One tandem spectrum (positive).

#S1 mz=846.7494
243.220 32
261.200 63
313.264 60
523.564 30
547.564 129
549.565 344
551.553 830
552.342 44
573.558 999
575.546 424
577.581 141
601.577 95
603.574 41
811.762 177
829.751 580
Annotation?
Ion formula probably C53H100NO6+. Elutes at 4159 s.

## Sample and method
Sample origin: Mus musculus
MS platform: LTQ Orbitrap Velos Pro
Run details: time: 7 days; material: lung; method: lipidomics LC-MS/MS positive mode, LTQ Orbitrap Velos Pro
Data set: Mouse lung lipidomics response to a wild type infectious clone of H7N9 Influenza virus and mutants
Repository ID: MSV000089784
